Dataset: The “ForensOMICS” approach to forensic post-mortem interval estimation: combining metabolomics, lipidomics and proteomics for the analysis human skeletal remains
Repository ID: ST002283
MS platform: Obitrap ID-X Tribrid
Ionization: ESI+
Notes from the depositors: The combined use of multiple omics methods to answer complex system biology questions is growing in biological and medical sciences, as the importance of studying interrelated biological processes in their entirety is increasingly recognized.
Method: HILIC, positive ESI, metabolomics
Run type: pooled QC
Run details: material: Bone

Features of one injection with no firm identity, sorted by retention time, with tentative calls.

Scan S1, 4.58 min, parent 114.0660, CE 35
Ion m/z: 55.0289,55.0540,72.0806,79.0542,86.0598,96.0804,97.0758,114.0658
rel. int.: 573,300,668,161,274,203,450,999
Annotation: Ion formula probably C4H8N3O+. A better scan would help confirm this. The spectrum may be mixed.

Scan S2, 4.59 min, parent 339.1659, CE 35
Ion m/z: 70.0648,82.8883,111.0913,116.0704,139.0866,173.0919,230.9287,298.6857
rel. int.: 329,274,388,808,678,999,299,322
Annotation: C15H23N4O5+; most likely C15H22N4O5 as [M+H]+. No structure assigned. Estimated probability 0.71.
Assigned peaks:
  70.0648 C4H8N+
  111.0913 C6H11N2+
  116.0704 C5H10NO2+
  139.0866 C7H11N2O+
  173.0919 C7H13N2O3+

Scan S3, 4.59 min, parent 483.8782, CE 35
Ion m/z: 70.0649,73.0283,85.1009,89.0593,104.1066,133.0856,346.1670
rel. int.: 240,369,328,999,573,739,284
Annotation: Unknown. The spectrum may be mixed.

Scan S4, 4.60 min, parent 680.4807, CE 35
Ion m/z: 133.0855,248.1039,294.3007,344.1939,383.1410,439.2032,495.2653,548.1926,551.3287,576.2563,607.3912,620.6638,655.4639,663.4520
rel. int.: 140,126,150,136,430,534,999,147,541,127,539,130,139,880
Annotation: Tentatively Tris(2,4-di-tert-butylphenyl)phosphate, CC(C)(C)c1ccc(OP(=O)(Oc2ccc(C(C)(C)C)cc2C(C)(C)C)Oc2ccc(C(C)(C)C)cc2C(C)(C)C)c(C(C)(C)C)c1 (C42H63O4P, [M+NH4]+).

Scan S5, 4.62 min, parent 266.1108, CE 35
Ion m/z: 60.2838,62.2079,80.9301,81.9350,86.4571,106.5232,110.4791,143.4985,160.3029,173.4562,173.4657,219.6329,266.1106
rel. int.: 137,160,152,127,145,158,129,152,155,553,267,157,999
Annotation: Ion formula C10H17N3NaO4+; adduct and structure open. Another ion of the same compound would help confirm this. Much of the strong signal is not assigned to this ion.

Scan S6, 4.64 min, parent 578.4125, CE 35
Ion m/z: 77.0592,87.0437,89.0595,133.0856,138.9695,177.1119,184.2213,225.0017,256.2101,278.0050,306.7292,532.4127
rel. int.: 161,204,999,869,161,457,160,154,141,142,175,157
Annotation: No annotation. The spectrum may be mixed.

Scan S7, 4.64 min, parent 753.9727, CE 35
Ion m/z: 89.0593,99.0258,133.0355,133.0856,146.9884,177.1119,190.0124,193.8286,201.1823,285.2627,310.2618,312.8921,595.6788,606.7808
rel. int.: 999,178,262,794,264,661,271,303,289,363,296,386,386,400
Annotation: Unknown. The spectrum may be mixed.

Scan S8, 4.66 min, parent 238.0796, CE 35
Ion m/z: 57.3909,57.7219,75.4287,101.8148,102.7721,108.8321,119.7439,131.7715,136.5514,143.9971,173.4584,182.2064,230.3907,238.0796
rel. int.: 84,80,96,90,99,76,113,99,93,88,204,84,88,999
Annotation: Ion formula probably C8H13N3NaO4+. A better scan would help confirm this.

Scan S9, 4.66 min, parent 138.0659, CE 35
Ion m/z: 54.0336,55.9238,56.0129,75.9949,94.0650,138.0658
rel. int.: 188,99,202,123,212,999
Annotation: Ion formula C6H8N3O+; adduct and structure open. Estimated probability 0.94.
Assigned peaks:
  54.0336 C3H4N+ (C3H4N2O lost)
  56.0129 C2H2NO+ (C4H6N2 lost)
  138.0658 precursor
Chance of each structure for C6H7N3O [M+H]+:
  0.28 6-amino-1,2-dihydropyrrolo[1,2-c]imidazol-3-one, Nc1cc2n(c1)C(=O)NC2
  0.09 On1ncc2c1N=CCC2
  0.03 2,4-bis(ethenyl)-1,2,4-triazol-3-one, C=Cn1cnn(C=C)c1=O
  0.60 something else

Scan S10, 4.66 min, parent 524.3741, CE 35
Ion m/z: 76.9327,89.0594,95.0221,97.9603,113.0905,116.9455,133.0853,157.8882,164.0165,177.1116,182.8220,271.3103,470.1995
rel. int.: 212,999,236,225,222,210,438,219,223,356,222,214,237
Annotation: Unassigned. The spectrum may be mixed.

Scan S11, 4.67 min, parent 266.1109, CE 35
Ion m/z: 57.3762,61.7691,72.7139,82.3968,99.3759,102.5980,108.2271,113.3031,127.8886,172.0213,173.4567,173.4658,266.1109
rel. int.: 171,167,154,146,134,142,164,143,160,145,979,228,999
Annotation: Ion formula C10H17N3NaO4+; adduct and structure open. Another ion of the same compound would help confirm this. Much of the strong signal is not assigned to this ion.

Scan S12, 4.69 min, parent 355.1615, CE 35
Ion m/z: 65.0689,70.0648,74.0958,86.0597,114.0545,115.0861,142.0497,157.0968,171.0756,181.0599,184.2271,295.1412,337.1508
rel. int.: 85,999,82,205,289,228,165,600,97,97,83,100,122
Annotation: Ion formula probably C15H23N4O6+. Estimated probability 0.50.
Assigned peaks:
  70.0648 C4H8N+
  74.0958 C4H12N+
  86.0597 C4H8NO+
  114.0545 C5H8NO2+
  115.0861 C5H11N2O+
  142.0497 C6H8NO3+
  157.0968 C7H13N2O2+
  171.0756 C7H11N2O3+
  181.0599 C8H9N2O3+

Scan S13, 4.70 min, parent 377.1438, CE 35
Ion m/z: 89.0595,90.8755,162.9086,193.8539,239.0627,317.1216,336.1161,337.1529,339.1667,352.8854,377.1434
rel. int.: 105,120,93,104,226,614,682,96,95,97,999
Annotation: Losses from the precursor: C2H4O2 to 317.1216.

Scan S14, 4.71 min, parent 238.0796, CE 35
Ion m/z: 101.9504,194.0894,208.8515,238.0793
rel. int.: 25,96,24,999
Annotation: Ion formula probably C8H13N3NaO4+. A better scan would help confirm this. Estimated probability 0.82.
Assigned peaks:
  194.0894 C7H13N3NaO2+ (CO2 lost)
  238.0793 precursor

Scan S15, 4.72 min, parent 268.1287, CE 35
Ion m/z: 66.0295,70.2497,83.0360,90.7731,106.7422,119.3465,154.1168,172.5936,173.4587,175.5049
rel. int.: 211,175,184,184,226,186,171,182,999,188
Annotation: Ion formula probably C12H18N3O4+. A better scan would help confirm this. Much of the strong signal is not assigned to this ion. The spectrum may be mixed.

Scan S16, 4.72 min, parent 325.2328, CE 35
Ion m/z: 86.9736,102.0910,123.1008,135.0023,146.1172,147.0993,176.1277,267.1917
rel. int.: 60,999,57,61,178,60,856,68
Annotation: Tentative formulas, best first: C14H33N2O6+ 0.19.

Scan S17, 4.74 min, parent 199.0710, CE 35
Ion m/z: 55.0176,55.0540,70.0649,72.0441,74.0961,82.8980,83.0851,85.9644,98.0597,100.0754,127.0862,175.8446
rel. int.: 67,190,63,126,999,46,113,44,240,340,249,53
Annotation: Ion formula C8H11N2O4+; adduct and structure open. Another ion of the same compound would help confirm this. Estimated probability 0.97.
Assigned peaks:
  55.0176 C3H3O+
  55.0540 C4H7+
  70.0649 C4H8N+
  72.0441 C3H6NO+
  83.0851 C6H11+
  98.0597 C5H8NO+
  100.0754 C5H10NO+ (C3HNO3 lost)
  127.0862 C6H11N2O+ (C2O3 lost)

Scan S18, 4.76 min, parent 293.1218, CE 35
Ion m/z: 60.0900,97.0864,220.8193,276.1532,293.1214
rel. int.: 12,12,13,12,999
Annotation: Ion formula probably C11H18N4NaO4+. A better scan would help confirm this.

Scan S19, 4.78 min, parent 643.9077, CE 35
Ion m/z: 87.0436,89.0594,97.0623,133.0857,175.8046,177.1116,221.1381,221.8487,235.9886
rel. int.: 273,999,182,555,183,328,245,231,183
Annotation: No confident match or formula. The spectrum may be mixed.

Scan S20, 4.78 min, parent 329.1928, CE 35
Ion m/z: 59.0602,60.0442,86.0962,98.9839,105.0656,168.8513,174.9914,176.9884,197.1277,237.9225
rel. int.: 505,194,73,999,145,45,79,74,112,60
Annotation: No annotation. The spectrum may be mixed.

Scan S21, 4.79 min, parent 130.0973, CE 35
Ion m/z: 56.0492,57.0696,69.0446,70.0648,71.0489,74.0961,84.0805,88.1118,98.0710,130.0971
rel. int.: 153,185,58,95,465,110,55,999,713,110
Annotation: C5H12N3O+; most likely C5H11N3O as [M+H]+. No structure assigned. Estimated probability 0.88. The spectrum may be mixed.
Assigned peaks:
  56.0492 C3H6N+ (C2H6N2O lost)
  57.0696 C4H9+ (CH3N3O lost)
  69.0446 C3H5N2+ (C2H7NO lost)
  70.0648 C4H8N+ (CH4N2O lost)
  71.0489 C4H7O+ (CH5N3 lost)
  74.0961 C4H12N+ (CN2O lost)
  98.0710 C4H8N3+ (CH4O lost)
  130.0971 precursor
Chance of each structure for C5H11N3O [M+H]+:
  0.13 5-(methoxymethyl)-4,5-dihydro-1H-imidazol-2-amine, COCC1CN=C(N)N1
  0.07 1-azido-4-methoxybutane, COCCCCN=[N+]=[N-]
  0.80 something else

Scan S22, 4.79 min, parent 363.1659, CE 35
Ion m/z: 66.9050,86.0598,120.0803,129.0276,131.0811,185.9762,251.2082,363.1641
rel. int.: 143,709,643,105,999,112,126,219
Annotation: C17H23N4O5+; most likely C17H22N4O5 as [M+H]+. No structure assigned. Estimated probability 0.74.
Assigned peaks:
  86.0598 C4H8NO+
  120.0803 C8H10N+
  131.0811 C5H11N2O2+
  363.1641 precursor
Chance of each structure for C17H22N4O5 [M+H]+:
  0.14 NC(=O)C1CC(O)CN1C(=O)C(Cc1ccccc1)NC(=O)CNC=O (in silico)
  0.86 something else

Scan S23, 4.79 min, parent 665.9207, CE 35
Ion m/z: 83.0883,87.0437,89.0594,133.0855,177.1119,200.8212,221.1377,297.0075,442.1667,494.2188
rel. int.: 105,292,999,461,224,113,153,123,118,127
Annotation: Not annotated. The spectrum may be mixed.

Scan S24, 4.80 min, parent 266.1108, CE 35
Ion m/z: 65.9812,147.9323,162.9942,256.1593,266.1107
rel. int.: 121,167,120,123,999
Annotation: Ion formula C10H17N3NaO4+; adduct and structure open. Another ion of the same compound would help confirm this.

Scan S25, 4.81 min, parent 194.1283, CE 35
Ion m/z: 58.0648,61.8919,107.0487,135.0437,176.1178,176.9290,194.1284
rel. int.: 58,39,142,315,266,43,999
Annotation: Ion formula C10H16N3O+; adduct and structure open. Estimated probability 0.98.
Assigned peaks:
  58.0648 C3H8N+
  107.0487 C7H7O+ (C3H9N3 lost)
  176.1178 C10H14N3+ (H2O lost)
  194.1284 precursor

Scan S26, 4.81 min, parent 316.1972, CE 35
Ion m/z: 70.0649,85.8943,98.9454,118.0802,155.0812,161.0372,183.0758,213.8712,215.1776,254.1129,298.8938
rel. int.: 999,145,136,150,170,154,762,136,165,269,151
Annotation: Unassigned.

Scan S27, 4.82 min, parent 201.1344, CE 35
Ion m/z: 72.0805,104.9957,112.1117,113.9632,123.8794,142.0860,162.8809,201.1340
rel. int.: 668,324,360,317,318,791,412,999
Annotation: C8H17N4O2+; most likely C8H16N4O2 as [M+H]+. No structure assigned. A better scan would help confirm this. Estimated probability 0.83.
Assigned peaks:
  72.0805 C4H10N+
  112.1117 C7H14N+ (CH3N3O2 lost)
  142.0860 C7H12NO2+ (CH5N3 lost)
  201.1340 precursor
Chance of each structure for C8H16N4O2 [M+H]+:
  0.17 CC(=O)C(=O)NCCCCNC(=N)N (in silico)
  0.83 something else

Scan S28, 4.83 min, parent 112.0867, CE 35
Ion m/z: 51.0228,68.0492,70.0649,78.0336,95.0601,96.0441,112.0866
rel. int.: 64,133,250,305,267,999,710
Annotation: C5H10N3+; most likely C5H9N3 as [M+H]+. No structure assigned.

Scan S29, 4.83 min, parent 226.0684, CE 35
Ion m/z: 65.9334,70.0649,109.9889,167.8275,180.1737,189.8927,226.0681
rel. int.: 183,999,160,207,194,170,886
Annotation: Tentative formulas, best first: C14H12NS+ 0.12.
